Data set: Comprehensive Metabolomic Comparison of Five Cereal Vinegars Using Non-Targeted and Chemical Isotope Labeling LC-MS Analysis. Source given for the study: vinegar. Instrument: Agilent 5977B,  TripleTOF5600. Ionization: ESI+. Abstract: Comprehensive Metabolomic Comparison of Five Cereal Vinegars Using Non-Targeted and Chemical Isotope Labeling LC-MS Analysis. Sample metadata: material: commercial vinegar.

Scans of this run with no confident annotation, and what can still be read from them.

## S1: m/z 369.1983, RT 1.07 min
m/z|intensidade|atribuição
56.051|18|
57.055|12|
70.065|100|C4H8N+
83.061|29|C4H7N2+
84.046|52|C4H6NO+
84.083|55|
97.079|30|
101.070|12|C4H9N2O+
110.072|59|C5H8N3+
112.089|32|
115.082|13|
122.066|35|
129.100|50|
139.093|22|
140.087|11|
149.031|37|
155.084|15|
156.066|11|C7H10NO3+
160.916|12|
162.102|23|C9H12N3+
165.071|12|
167.097|24|
175.121|24|
180.071|20|
190.093|13|C5H12N5O3+
191.131|13|
195.112|17|C10H15N2O2+
205.112|13|
209.105|13|C9H13N4O2+
238.995|81|
240.141|19|
241.134|14|C13H15N5+•
249.096|19|C9H11N7O2+•
254.156|29|
264.172|35|C12H20N6O+•
267.100|20|
Call: Tentative composition C14H25N8O4+.
Candidates for C14H24N8O4 [M+H]+, with the chance of each: NCC(=O)NC(Cc1cnc[nH]1)C(=O)NC(CCCN=C(N)N)C(=O)O (0.20); NC(N)=NCCCC(N)C(=O)NC(Cc1cnc[nH]1)C(=O)NCC(=O)O (0.16); NC(N)=NCCCC(N)C(=O)NCC(=O)NC(Cc1cnc[nH]1)C(=O)O (0.07); NC(N)=NCCCC(NC(=O)CNC(=O)C(N)Cc1cnc[nH]1)C(=O)O (0.05); something else (0.52)

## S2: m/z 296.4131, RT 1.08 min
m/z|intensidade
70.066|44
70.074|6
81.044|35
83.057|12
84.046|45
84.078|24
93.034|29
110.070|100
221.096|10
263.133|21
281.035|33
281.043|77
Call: By mass alone: 93.034 C6H5O+, 70.066 C4H8N+. Possible markers: 70.066 (proline immonium).

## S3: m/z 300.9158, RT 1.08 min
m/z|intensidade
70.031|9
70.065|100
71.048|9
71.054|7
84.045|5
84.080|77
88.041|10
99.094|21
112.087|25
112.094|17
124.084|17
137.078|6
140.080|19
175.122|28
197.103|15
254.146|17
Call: By mass alone: 84.080 C5H10N+, 70.065 C4H8N+. Possible markers: 84.080 (lysine or pipecolate immonium), 70.065 (proline immonium).

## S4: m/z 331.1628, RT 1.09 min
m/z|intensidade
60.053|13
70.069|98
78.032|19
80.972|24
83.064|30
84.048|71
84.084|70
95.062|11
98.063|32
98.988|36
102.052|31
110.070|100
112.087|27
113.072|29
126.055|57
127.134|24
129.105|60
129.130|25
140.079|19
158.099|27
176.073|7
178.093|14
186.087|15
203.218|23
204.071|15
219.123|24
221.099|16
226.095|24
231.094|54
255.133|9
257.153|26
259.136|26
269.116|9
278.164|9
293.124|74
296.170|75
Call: By mass alone: 113.072 C5H9N2O+, 95.062 C5H7N2+.

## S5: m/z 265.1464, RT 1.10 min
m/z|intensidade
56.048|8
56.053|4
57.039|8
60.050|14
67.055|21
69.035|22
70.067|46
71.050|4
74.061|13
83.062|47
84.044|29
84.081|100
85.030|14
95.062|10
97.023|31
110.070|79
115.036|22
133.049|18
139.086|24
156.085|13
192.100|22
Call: By mass alone: 95.062 C5H7N2+, 84.081 C5H10N+, 67.055 C5H7+. Possible markers: 84.081 (lysine or pipecolate immonium).

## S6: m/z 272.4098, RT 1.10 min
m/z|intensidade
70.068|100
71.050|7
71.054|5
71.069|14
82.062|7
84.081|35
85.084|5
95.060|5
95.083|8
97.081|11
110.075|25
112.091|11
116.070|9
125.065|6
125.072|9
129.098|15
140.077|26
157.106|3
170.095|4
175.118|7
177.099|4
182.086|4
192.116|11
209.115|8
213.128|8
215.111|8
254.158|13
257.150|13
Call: No annotation.

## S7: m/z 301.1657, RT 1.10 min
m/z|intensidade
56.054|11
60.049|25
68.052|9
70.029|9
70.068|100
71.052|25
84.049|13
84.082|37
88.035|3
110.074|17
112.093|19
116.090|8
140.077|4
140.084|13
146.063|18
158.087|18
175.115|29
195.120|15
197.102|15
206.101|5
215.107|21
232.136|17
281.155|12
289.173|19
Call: By mass alone: 84.082 C5H10N+, 70.029 C3H4NO+. Possible markers: 84.082 (lysine or pipecolate immonium).

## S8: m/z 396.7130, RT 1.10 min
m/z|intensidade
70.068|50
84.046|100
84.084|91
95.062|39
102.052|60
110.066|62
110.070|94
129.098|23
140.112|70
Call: By mass alone: 95.062 C5H7N2+, 84.046 C4H6NO+. Possible markers: 84.046 (glutamate or glutamine fragment).

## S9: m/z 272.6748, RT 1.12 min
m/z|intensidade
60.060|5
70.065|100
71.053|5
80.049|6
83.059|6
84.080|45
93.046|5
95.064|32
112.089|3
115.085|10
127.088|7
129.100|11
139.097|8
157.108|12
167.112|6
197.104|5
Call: By mass alone: 70.065 C4H8N+. Possible markers: 70.065 (proline immonium).

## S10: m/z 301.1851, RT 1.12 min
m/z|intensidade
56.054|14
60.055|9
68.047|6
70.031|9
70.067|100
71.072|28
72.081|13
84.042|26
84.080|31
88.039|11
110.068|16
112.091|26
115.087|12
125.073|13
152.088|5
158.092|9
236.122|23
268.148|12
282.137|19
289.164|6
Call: By mass alone: 115.087 C5H11N2O+, 88.039 C3H6NO2+, 84.080 C5H10N+, 72.081 C4H10N+. Possible markers: 84.080 (lysine or pipecolate immonium).

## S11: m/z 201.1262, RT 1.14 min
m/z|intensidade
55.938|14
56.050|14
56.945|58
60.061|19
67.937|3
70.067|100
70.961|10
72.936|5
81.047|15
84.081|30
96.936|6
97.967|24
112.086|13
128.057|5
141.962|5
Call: Unknown.

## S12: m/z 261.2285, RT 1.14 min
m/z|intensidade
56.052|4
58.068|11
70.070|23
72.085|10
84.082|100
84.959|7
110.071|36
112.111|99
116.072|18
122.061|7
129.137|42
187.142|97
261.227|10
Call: By mass alone: 116.072 C5H10NO2+, 112.111 C7H14N+, 84.082 C5H10N+. Possible markers: 84.082 (lysine or pipecolate immonium).

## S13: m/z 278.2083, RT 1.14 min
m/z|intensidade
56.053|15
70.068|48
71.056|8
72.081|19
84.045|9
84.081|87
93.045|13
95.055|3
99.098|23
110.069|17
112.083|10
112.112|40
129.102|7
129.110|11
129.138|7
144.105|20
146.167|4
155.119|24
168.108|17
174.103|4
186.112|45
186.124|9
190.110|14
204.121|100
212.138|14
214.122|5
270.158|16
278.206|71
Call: By mass alone: 129.138 C7H17N2+, 112.112 C7H14N+, 84.081 C5H10N+, 84.045 C4H6NO+, 72.081 C4H10N+. Possible markers: 84.081 (lysine or pipecolate immonium).

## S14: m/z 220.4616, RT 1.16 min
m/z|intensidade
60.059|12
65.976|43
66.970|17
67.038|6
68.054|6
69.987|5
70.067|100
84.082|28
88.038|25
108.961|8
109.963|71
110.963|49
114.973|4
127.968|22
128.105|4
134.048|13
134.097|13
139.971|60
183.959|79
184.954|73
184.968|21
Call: No confident match or formula.

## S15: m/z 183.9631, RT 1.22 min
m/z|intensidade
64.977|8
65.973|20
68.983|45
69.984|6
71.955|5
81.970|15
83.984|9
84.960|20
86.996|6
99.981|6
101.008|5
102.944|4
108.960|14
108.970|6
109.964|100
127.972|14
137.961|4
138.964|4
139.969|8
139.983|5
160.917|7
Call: Reads as inorganic or metal-containing ion.

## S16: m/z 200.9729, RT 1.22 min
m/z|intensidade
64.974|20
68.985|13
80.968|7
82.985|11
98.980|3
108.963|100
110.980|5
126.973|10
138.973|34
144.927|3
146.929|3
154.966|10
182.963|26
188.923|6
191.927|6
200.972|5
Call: Reads as inorganic or metal-containing ion.
